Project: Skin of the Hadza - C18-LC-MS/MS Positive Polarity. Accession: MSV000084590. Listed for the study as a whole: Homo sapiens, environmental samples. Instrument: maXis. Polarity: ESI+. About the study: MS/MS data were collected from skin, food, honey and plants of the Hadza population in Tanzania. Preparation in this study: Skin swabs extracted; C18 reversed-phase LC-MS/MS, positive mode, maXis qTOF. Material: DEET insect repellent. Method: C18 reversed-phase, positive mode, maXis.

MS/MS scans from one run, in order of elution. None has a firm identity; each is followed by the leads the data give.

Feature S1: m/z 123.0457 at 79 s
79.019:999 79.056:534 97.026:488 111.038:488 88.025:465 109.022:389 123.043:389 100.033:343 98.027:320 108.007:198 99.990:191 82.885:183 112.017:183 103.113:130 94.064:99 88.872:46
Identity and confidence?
Neutral losses: CO2 to 79.056. Fragments with one fitting formula: 79.019 C5H3O+.

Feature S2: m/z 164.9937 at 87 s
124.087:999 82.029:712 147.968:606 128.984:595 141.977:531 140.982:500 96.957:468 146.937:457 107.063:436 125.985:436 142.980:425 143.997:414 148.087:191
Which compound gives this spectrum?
Neutral losses: NH3 to 147.968.

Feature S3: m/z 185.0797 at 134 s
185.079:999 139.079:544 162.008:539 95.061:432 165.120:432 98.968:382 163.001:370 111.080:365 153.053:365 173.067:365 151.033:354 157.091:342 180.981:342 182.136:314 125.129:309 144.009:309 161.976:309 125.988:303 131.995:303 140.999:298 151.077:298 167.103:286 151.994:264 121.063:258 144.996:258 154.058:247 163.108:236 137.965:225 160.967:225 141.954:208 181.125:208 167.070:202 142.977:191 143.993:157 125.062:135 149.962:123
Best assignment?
Neutral losses: H2O to 167.070, CH4O to 153.053, CH2O2 + H2O to 121.063, C2H2O3 to 111.080. Fragments with one fitting formula: 95.061 C5H7N2+.

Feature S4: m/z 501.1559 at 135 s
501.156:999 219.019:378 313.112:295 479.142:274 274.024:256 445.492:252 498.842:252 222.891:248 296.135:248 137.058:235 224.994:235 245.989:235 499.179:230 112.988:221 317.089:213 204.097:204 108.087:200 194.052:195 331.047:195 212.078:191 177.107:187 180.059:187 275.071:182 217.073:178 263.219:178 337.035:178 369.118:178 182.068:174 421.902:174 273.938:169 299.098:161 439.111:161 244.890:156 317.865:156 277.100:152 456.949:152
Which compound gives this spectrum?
Ion formula probably C20H30NaO13+. This spectrum alone may not be enough to confirm it.

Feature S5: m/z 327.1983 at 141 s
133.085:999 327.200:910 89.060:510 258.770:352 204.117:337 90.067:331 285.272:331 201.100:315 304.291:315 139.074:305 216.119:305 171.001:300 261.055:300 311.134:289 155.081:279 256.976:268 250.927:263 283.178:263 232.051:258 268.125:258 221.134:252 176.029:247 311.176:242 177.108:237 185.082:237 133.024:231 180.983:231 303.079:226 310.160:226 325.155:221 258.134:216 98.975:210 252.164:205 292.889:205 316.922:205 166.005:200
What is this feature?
Neutral losses: C3H9N to 268.125. Fragments with one fitting formula: 89.060 C4H9O2+. Possible markers: 89.060 (polyethylene glycol unit).

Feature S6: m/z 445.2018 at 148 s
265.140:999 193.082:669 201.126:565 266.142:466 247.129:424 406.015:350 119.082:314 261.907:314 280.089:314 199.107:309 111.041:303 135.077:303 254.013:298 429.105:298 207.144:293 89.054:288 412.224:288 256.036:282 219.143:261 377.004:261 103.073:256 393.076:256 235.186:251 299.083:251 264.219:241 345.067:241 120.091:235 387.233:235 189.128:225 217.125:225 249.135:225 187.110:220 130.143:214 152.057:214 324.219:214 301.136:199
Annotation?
Neutral losses: C6H12O6 to 265.140.

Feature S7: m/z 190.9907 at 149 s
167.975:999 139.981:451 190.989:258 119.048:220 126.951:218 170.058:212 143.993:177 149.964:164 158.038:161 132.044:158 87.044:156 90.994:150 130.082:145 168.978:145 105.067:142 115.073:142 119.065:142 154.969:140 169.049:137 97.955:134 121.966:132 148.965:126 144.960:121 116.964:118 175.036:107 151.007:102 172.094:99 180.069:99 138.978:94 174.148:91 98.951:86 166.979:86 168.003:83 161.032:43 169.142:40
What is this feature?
Neutral losses: 2 H2O to 154.969.

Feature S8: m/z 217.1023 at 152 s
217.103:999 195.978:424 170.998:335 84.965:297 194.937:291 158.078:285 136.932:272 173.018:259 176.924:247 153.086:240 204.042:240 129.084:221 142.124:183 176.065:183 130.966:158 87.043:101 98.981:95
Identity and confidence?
Neutral losses: CH2O2 + H2O to 153.086. Fragments with one fitting formula: 142.124 C8H16NO+.
